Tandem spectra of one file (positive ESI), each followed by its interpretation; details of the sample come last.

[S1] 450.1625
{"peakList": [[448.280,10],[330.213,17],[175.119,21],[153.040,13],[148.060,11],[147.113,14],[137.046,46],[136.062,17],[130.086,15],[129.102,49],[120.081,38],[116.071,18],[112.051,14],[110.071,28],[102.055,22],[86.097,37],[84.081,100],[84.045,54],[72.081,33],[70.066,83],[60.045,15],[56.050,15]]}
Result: By mass alone: 147.113 C6H15N2O2+, 120.081 C8H10N+, 116.071 C5H10NO2+, 112.051 C4H6N3O+, 110.071 C5H8N3+, 102.055 C4H8NO2+, 86.097 C5H12N+, 84.081 C5H10N+, 84.045 C4H6NO+, 72.081 C4H10N+, 70.066 C4H8N+, 60.045 C2H6NO+, 56.050 C3H6N+. Often a marker: 120.081 (phenylalanine immonium), 110.071 (histidine immonium), 86.097 (leucine or isoleucine immonium); isomers are possible. Candidate ion formulas, none certain: C19H24N5O8+, score 0.24. Elutes at 29 s.

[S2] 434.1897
{"peakList": [[434.188,100,"precursor"],[416.178,3,"C17H30N5O3S2+ (loss of H2O)"],[323.156,6,"C12H27N4O2S2+ (loss of C5H5NO2)"],[272.141,3,"C15H18N3O2+ (loss of C2H14N2O2S2)"],[240.170,3,"C12H22N3O2+ (loss of C5H10N2O2S2)"],[201.069,16,"C8H13N2O2S+"],[183.113,4,"C9H15N2O2+"],[169.097,27,"C8H13N2O2+"],[159.058,7,"C6H11N2OS+"],[151.086,4,"C8H11N2O+"],[129.139,3,"C7H17N2+"],[129.102,5,"C6H13N2O+"],[127.087,28,"C6H11N2O+"],[112.112,9,"C7H14N+"],[112.039,9,"C5H6NO2+"],[107.994,5,"C2H6NS2+"],[99.056,3,"C4H7N2O+"],[86.097,4,"C5H12N+"],[84.081,15,"C5H10N+"],[72.081,28,"C4H10N+"],[70.066,15,"C4H8N+"],[58.066,3,"C3H8N+"]]}
Result: Likely formula C17H31N5O4S2 ([M+H]+, ion C17H32N5O4S2+). (p = 0.84). Elutes at 30 s.

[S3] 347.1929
{"peakList": [[207.112,8,"C11H15N2O2+ (loss of C3H12N2O4)"],[201.123,8,"C9H17N2O3+ (loss of C5H10N2O3)"],[175.119,8,"C6H15N4O2+ (loss of C8H12O4)"],[173.128,18,"C8H17N2O2+ (loss of C6H10N2O4)"],[147.113,14,"C6H15N2O2+"],[147.076,28,"C5H11N2O3+"],[136.062,99,"C4H10NO4+"],[130.086,14,"C6H12NO2+"],[130.050,22,"C5H8NO3+"],[129.102,47,"C6H13N2O+"],[120.081,10,"C8H10N+"],[110.071,12,"C5H8N3+"],[102.055,12,"C4H8NO2+"],[86.097,62,"C5H12N+"],[84.081,100,"C5H10N+"],[84.045,31,"C4H6NO+"],[81.034,21,"C5H5O+"],[74.061,16,"C3H8NO+"],[72.081,83,"C4H10N+"],[70.066,57,"C4H8N+"],[60.045,18,"C2H6NO+"],[56.050,11,"C3H6N+"]]}
Result: [M+H]+ of C14H26N4O6; a weak lead is Gln-Leu-Ser, CC(C)CC(NC(=O)C(N)CCC(N)=O)C(=O)NC(CO)C(=O)O or something close to it. (p = 0.51). Elutes at 31 s.

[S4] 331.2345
{"peakList": [[331.232,12,"precursor"],[175.119,5,"C6H15N4O2+ (loss of C9H16O2)"],[157.134,6,"C8H17N2O+ (loss of C7H14N2O3)"],[147.113,9,"C6H15N2O2+ (loss of C9H16N2O2)"],[147.076,7,"C5H11N2O3+ (loss of C10H20N2O)"],[143.118,4,"C7H15N2O+ (loss of C8H16N2O3)"],[130.086,8,"C6H12NO2+"],[130.050,6,"C5H8NO3+"],[129.102,45,"C6H13N2O+"],[116.071,8,"C5H10NO2+"],[115.087,4,"C5H11N2O+"],[110.071,6,"C5H8N3+"],[102.055,7,"C4H8NO2+"],[86.097,46,"C5H12N+"],[85.084,5],[84.081,100,"C5H10N+"],[84.045,24,"C4H6NO+"],[74.061,8,"C3H8NO+"],[72.081,34,"C4H10N+"],[70.066,48,"C4H8N+"],[60.045,9,"C2H6NO+"],[56.050,8,"C3H6N+"]]}
Result: [M+H]+ of C15H30N4O4; a weak lead is alanylisoleucyllysine, CCC(C)C(NC(=O)C(C)N)C(=O)NC(CCCCN)C(=O)O or something close to it. Likely class: Polypeptides. (p = 0.51). Elutes at 33 s.
Candidates for C15H30N4O4 [M+H]+, with the chance of each: alanylisoleucyllysine, CCC(C)C(NC(=O)C(C)N)C(=O)NC(CCCCN)C(=O)O (8%); alanylleucyllysine, CC(C)CC(NC(=O)C(C)N)C(=O)NC(CCCCN)C(=O)O (6%); something else (86%)

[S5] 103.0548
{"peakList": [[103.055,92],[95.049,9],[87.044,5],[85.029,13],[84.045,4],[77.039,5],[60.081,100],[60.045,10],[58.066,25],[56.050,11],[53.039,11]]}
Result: Tentative composition C8H7+. May be an in-source fragment. Some main peaks are unassigned, so the spectrum may be mixed. Elutes at 33 s.

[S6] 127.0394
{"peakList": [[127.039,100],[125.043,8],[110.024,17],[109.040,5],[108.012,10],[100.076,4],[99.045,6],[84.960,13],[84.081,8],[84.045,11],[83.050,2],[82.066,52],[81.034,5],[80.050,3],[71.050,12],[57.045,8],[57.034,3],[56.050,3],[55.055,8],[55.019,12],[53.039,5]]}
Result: Mass differences fit CO to 99.045, CH2O2 to 81.034. By mass alone: 99.045 C5H7O2+, 81.034 C5H5O+, 71.050 C4H7O+, 57.045 C2H5N2+, 57.034 C3H5O+, 55.055 C4H7+, 55.019 C3H3O+, 53.039 C4H5+. Elutes at 33 s.

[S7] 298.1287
{"peakList": [[280.117,32,"C14H18NO5+ (loss of H2O)"],[262.107,18,"C14H16NO4+ (loss of 2 H2O)"],[234.112,21,"C13H16NO3+ (loss of CH2O2 + H2O)"],[192.102,13,"C11H14NO2+ (loss of C3H6O4)"],[166.072,25],[136.076,27,"C8H10NO+ (loss of C6H10O5)"],[136.062,72,"C4H10NO4+ (loss of C10H10O2)"],[130.086,12,"C6H12NO2+ (loss of C8H8O4)"],[129.102,29],[120.081,33,"C8H10N+ (loss of C6H10O6)"],[110.072,26],[91.055,17,"C7H7+"],[86.097,26,"C5H12N+"],[84.081,100,"C5H10N+"],[84.045,27,"C4H6NO+"],[83.086,12,"C6H11+"],[81.070,13,"C6H9+"],[72.081,25,"C4H10N+"],[70.066,95,"C4H8N+"],[69.070,18,"C5H9+"],[60.045,11,"C2H6NO+"],[55.055,13,"C4H7+"]]}
Result: Likely formula C14H19NO6 ([M+H]+, ion C14H20NO6+). A better scan would help confirm this. (p = 0.71). Elutes at 33 s.

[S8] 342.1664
{"peakList": [[342.165,7,"precursor"],[227.102,34,"C10H15N2O4+ (loss of C5H9NO2)"],[199.108,18,"C9H15N2O3+ (loss of C6H9NO3)"],[129.102,8,"C6H13N2O+"],[116.071,14,"C5H10NO2+"],[110.072,5,"C5H8N3+"],[84.081,11,"C5H10N+"],[84.045,6,"C4H6NO+"],[70.066,100,"C4H8N+"]]}
Result: Likely Pro-Glu-Pro, O=C(O)CCC(NC(=O)C1CCCN1)C(=O)N1CCCC1C(=O)O or a close isomer (C15H23N3O6, [M+H]+). Likely class: Polypeptides. (p = 0.73). Elutes at 34 s.
Candidates for C15H23N3O6 [M+H]+, with the chance of each: Pro-Glu-Pro, O=C(O)CCC(NC(=O)C1CCCN1)C(=O)N1CCCC1C(=O)O (73%); something else (27%)

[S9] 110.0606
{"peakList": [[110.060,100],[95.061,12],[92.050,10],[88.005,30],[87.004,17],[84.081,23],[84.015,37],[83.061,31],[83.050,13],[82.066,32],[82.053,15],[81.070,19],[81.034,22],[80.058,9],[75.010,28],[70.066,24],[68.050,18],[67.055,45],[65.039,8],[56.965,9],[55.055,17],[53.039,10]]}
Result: Likely formula C6H7NO ([M+H]+, ion C6H8NO+). Elutes at 34 s.

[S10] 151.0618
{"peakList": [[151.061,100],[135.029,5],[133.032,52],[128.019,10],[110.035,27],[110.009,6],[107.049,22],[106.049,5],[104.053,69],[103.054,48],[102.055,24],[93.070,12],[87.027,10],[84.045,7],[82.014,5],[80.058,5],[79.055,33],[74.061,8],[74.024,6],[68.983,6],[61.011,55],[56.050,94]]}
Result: Likely formula C6H6N4O ([M+H]+, ion C6H7N4O+). Some main peaks are unassigned, so the spectrum may be mixed. Elutes at 35 s.

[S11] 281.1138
{"peakList": [[175.119,7],[150.077,11],[147.113,6],[136.076,13,"C8H10NO+ (loss of C5H7NO4)"],[130.086,8,"C6H12NO2+ (loss of C7H5NO3)"],[129.102,20,"C6H13N2O+ (loss of C7H4O4)"],[121.084,9],[120.081,100,"C8H10N+ (loss of C5H7NO5)"],[116.071,7,"C5H10NO2+ (loss of C8H7NO3)"],[110.072,7],[95.086,6,"C7H11+ (loss of C6H6N2O5)"],[91.055,6,"C7H7+ (loss of C6H10N2O5)"],[86.097,26,"C5H12N+ (loss of C8H5NO5)"],[84.081,75,"C5H10N+ (loss of C8H7NO5)"],[84.045,12,"C4H6NO+ (loss of C9H11NO4)"],[74.061,12,"C3H8NO+"],[72.081,38,"C4H10N+"],[70.066,47,"C4H8N+"],[69.070,7,"C5H9+"],[67.055,6,"C5H7+"],[56.050,9,"C3H6N+"],[55.055,8,"C4H7+"]]}
Result: Likely H-phe-asp-oh, NC(Cc1ccccc1)C(=O)NC(CC(=O)O)C(=O)O or a close isomer (C13H16N2O5, [M+H]+). Likely class: Carboxylic acids and derivatives. (p = 0.73). Elutes at 36 s.
Candidates for C13H16N2O5 [M+H]+, with the chance of each: H-phe-asp-oh, NC(Cc1ccccc1)C(=O)NC(CC(=O)O)C(=O)O (73%); something else (27%)

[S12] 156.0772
{"peakList": [[156.077,15,"precursor"],[137.071,7],[114.066,7,"C4H8N3O+ (loss of C2H2O)"],[113.964,24],[112.112,9],[112.076,8],[110.072,100,"C5H8N3+ histidine immonium"],[109.101,7],[109.076,6],[95.086,6],[95.061,9,"C5H7N2+ (loss of CH3NO2)"],[93.045,5,"C5H5N2+ (loss of CH5NO2)"],[86.097,15],[84.081,15,"C5H10N+ (loss of CN2O2)"],[83.061,7,"C4H7N2+ (loss of C2H3NO2)"],[81.070,6],[72.938,19],[72.081,8,"C4H10N+ (loss of C2N2O2)"],[70.066,24,"C4H8N+ (loss of C2H2N2O2)"],[69.070,9,"C5H9+ (loss of CHN3O2)"],[67.055,15,"C5H7+ (loss of CH3N3O2)"],[55.055,7,"C4H7+ (loss of C2H3N3O2)"]]}
Result: Likely histidine, NC(Cc1c[nH]cn1)C(=O)O (C6H9N3O2, [M+H]+). Likely class: Carboxylic acids and derivatives. (p = 0.84). Elutes at 36 s.
Candidates for C6H9N3O2 [M+H]+, with the chance of each: histidine, NC(Cc1c[nH]cn1)C(=O)O (84%); something else (16%)

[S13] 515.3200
{"peakList": [[515.319,41,"precursor"],[497.309,6,"C23H41N6O6+ (loss of H2O)"],[244.165,21,"C11H22N3O3+"],[175.119,5,"C6H15N4O2+"],[171.113,13,"C8H15N2O2+"],[155.081,5,"C7H11N2O2+"],[147.113,15,"C6H15N2O2+"],[143.118,9,"C7H15N2O+"],[130.086,12,"C6H12NO2+"],[129.102,35,"C6H13N2O+"],[127.087,6,"C6H11N2O+"],[120.081,6,"C8H10N+"],[116.071,6,"C5H10NO2+"],[110.072,16,"C5H8N3+"],[102.055,5,"C4H8NO2+"],[86.097,19,"C5H12N+"],[84.081,63,"C5H10N+"],[84.045,16,"C4H6NO+"],[74.061,9,"C3H8NO+"],[72.081,39,"C4H10N+"],[70.066,100,"C4H8N+"],[56.050,5,"C3H6N+"]]}
Result: Tentative composition C23H43N6O7+. (p = 0.68). Elutes at 36 s.

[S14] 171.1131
{"peakList": [[169.097,9],[143.118,17,"C7H15N2O+ (loss of CO)"],[130.966,6],[129.102,6,"C6H13N2O+ (loss of C2H2O)"],[128.951,9],[124.076,5,"C7H10NO+ (loss of CH5NO)"],[121.084,8],[110.072,13],[93.058,6],[89.071,10,"C3H9N2O+ (loss of C5H6O)"],[87.100,5],[86.097,100,"C5H12N+ (loss of C3H3NO2)"],[85.029,17,"C4H5O2+ (loss of C4H10N2)"],[84.081,34,"C5H10N+ (loss of C3H5NO2)"],[84.045,7,"C4H6NO+ (loss of C4H9NO)"],[72.081,33,"C4H10N+ (loss of C4H5NO2)"],[72.045,15,"C3H6NO+ (loss of C5H9NO)"],[70.066,37,"C4H8N+ (loss of C4H7NO2)"],[69.070,6,"C5H9+ (loss of C3H6N2O2)"],[67.055,6,"C5H7+ (loss of C3H8N2O2)"],[56.965,7],[55.055,11,"C4H7+ (loss of C4H8N2O2)"]]}
Result: Tentative composition C8H15N2O2+. (p = 0.68). Elutes at 38 s.
Candidates for C8H14N2O2 [M+H]+, with the chance of each: 2-methyl-5-propan-2-yl-2,5-dihydropyrazine-3,6-diol, CC1N=C(O)C(C(C)C)N=C1O (11%); something else (89%)

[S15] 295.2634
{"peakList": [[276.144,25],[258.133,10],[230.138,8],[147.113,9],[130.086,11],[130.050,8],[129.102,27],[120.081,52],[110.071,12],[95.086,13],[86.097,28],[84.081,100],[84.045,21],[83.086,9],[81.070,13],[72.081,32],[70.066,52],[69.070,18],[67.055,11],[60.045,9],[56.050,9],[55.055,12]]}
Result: By mass alone: 95.086 C7H11+, 86.097 C5H12N+, 84.081 C5H10N+, 84.045 C4H6NO+, 83.086 C6H11+, 81.070 C6H9+, 72.081 C4H10N+, 70.066 C4H8N+, 69.070 C5H9+, 67.055 C5H7+, 60.045 C2H6NO+, 56.050 C3H6N+, 55.055 C4H7+. Often a marker: 86.097 (leucine or isoleucine immonium), 84.081 (lysine or pipecolate immonium), 84.045 (glutamate or glutamine fragment); isomers are possible. Elutes at 38 s.

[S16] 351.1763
{"peakList": [[267.133,18,"C13H19N2O4+ (loss of CH8O4)"],[231.134,26,"C10H19N2O4+ (loss of C4H8O4)"],[189.124,14,"C8H17N2O3+ (loss of C6H10O5)"],[136.076,9,"C8H10NO+"],[130.086,11,"C6H12NO2+"],[129.102,40,"C6H13N2O+"],[120.081,27,"C8H10N+"],[116.071,9,"C5H10NO2+"],[114.092,13,"C6H12NO+"],[110.072,21],[102.055,12,"C4H8NO2+"],[86.097,36,"C5H12N+"],[86.060,25,"C4H8NO+"],[85.029,10,"C4H5O2+"],[84.081,100,"C5H10N+"],[84.045,32,"C4H6NO+"],[74.061,9,"C3H8NO+"],[72.081,45,"C4H10N+"],[70.066,90,"C4H8N+"],[60.045,12,"C2H6NO+"],[58.066,9,"C3H8N+"],[56.050,12,"C3H6N+"]]}
Result: Tentative composition C14H27N2O8+. Another ion of the same compound would help confirm this. (p = 0.68). Elutes at 39 s.

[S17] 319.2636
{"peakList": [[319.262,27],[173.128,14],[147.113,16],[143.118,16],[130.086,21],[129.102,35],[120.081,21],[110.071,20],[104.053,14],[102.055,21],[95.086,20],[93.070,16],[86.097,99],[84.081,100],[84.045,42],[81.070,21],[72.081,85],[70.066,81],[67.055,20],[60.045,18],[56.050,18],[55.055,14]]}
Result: By mass alone: 110.071 C5H8N3+, 102.055 C4H8NO2+, 95.086 C7H11+, 93.070 C7H9+, 86.097 C5H12N+, 84.081 C5H10N+, 84.045 C4H6NO+, 81.070 C6H9+, 72.081 C4H10N+, 70.066 C4H8N+, 67.055 C5H7+, 60.045 C2H6NO+, 56.050 C3H6N+, 55.055 C4H7+. Often a marker: 110.071 (histidine immonium), 86.097 (leucine or isoleucine immonium), 84.081 (lysine or pipecolate immonium); isomers are possible. Elutes at 41 s.

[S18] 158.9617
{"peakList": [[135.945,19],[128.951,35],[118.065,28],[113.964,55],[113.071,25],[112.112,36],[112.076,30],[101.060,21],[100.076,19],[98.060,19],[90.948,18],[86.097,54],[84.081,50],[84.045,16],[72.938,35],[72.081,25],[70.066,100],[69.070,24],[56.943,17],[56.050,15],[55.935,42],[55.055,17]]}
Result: Reads as iron adduct ion (FeC3H5NO3+). (p = 0.95). Elutes at 41 s.

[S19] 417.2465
{"peakList": [[417.245,73,"precursor"],[175.119,21,"C6H15N4O2+"],[158.092,9,"C6H12N3O2+"],[147.113,7,"C6H15N2O2+"],[137.046,16],[130.086,8,"C6H12NO2+"],[130.050,12,"C5H8NO3+"],[129.102,35,"C6H13N2O+"],[116.071,17,"C5H10NO2+"],[115.087,8,"C5H11N2O+"],[112.087,11,"C5H10N3+"],[110.071,18,"C5H8N3+"],[102.055,8,"C4H8NO2+"],[86.097,100,"C5H12N+"],[84.081,72,"C5H10N+"],[84.045,24,"C4H6NO+"],[74.061,9,"C3H8NO+"],[72.081,34,"C4H10N+"],[70.066,99,"C4H8N+"],[60.056,11],[60.045,13,"C2H6NO+"],[56.050,8,"C3H6N+"]]}
Result: Likely formula C17H32N6O6 ([M+H]+, ion C17H33N6O6+). (p = 0.98). Elutes at 41 s.
Candidates for C17H32N6O6 [M+H]+, with the chance of each: glutamylisoleucylarginine, CCC(C)C(NC(=O)C(N)CCC(=O)O)C(=O)NC(CCCN=C(N)N)C(=O)O (30%); glutamylleucylarginine, CC(C)CC(NC(=O)C(N)CCC(=O)O)C(=O)NC(CCCN=C(N)N)C(=O)O (3%); something else (67%)

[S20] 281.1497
{"peakList": [[281.149,11,"precursor"],[136.076,25,"C8H10NO+ (loss of C6H11NO3)"],[130.086,8,"C6H12NO2+ (loss of C8H9NO2)"],[129.102,24,"C6H13N2O+ (loss of C8H8O3)"],[121.084,8],[120.081,100,"C8H10N+ (loss of C6H11NO4)"],[116.071,8,"C5H10NO2+ (loss of C9H11NO2)"],[110.072,11],[95.086,12,"C7H11+ (loss of C7H10N2O4)"],[91.055,13,"C7H7+ (loss of C7H14N2O4)"],[86.097,33,"C5H12N+ (loss of C9H9NO4)"],[84.081,91,"C5H10N+ (loss of C9H11NO4)"],[84.045,16,"C4H6NO+ (loss of C10H15NO3)"],[83.086,8,"C6H11+ (loss of C8H10N2O4)"],[81.070,11,"C6H9+"],[74.061,11,"C3H8NO+"],[72.081,81,"C4H10N+"],[70.066,74,"C4H8N+"],[69.070,12,"C5H9+"],[67.055,11,"C5H7+"],[56.050,11,"C3H6N+"],[55.055,16,"C4H7+"]]}
Result: [M+H]+ of C14H20N2O4; a weak lead is Val-Tyr, CC(C)C(N)C(=O)NC(Cc1ccc(O)cc1)C(=O)O or something close to it. (p = 0.52). Elutes at 43 s.
Candidates for C14H20N2O4 [M+H]+, with the chance of each: Val-Tyr, CC(C)C(N)C(=O)NC(Cc1ccc(O)cc1)C(=O)O (52%); something else (48%)

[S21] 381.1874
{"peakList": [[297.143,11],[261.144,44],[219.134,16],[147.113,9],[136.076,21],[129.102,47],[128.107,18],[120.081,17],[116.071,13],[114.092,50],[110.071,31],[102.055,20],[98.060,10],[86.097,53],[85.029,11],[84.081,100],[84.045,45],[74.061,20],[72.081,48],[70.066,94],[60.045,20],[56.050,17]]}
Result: Mass differences fit C6H10O5 to 219.134. By mass alone: 147.113 C6H15N2O2+, 120.081 C8H10N+, 116.071 C5H10NO2+, 110.071 C5H8N3+, 102.055 C4H8NO2+, 98.060 C5H8NO+, 86.097 C5H12N+, 85.029 C4H5O2+, 84.081 C5H10N+, 84.045 C4H6NO+, 74.061 C3H8NO+, 72.081 C4H10N+, 70.066 C4H8N+, 60.045 C2H6NO+, 56.050 C3H6N+. Often a marker: 120.081 (phenylalanine immonium), 110.071 (histidine immonium), 86.097 (leucine or isoleucine immonium); isomers are possible. Candidate ion formulas, none certain: C15H29N2O9+, score 0.47. Elutes at 43 s.

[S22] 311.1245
{"peakList": [[311.126,15,"precursor"],[292.118,30],[264.122,19],[213.123,17,"C10H17N2O3+ (loss of C4H2O3)"],[182.081,57,"C9H12NO3+ (loss of C5H7NO3)"],[166.086,16,"C9H12NO2+ (loss of C5H7NO4)"],[165.055,48,"C9H9O3+ (loss of C5H10N2O3)"],[136.076,72,"C8H10NO+ (loss of C6H9NO5)"],[132.081,25,"C9H10N+ (loss of C5H9NO6)"],[129.102,22,"C6H13N2O+ (loss of C8H6O5)"],[123.044,32,"C7H7O2+ (loss of C7H12N2O4)"],[120.081,59,"C8H10N+ (loss of C6H9NO6)"],[119.049,20,"C8H7O+ (loss of C6H12N2O5)"],[116.071,13,"C5H10NO2+ (loss of C9H9NO4)"],[110.072,20],[91.055,25,"C7H7+"],[86.097,32,"C5H12N+"],[84.081,67,"C5H10N+"],[84.045,71,"C4H6NO+"],[72.081,58,"C4H10N+"],[70.066,100,"C4H8N+"],[56.050,16,"C3H6N+"]]}
Result: Likely alpha-Glutamyl-Tyrosine, NC(CCC(=O)O)C(=O)NC(Cc1ccc(O)cc1)C(=O)O or a close isomer (C14H18N2O6, [M+H]+). (p = 0.71). Elutes at 44 s.
Candidates for C14H18N2O6 [M+H]+, with the chance of each: Glutamyltyrosine, NC(CCC(=O)NC(Cc1ccc(O)cc1)C(=O)O)C(=O)O (25%); alpha-Glutamyl-Tyrosine, NC(CCC(=O)O)C(=O)NC(Cc1ccc(O)cc1)C(=O)O (6%); something else (69%)

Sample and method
Organism: Mus musculus
Mass spectrometer: Q Exactive Plus
Preparation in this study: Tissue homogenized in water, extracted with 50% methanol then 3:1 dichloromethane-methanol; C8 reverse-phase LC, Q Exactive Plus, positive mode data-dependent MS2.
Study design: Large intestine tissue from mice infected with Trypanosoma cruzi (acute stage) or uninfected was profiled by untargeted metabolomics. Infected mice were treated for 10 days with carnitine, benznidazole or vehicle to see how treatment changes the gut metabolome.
Time: 10 days of treatment
Intestine segment position: A
Health: uninfected
Material: large intestine tissue
Treatment: none (uninfected)
Project: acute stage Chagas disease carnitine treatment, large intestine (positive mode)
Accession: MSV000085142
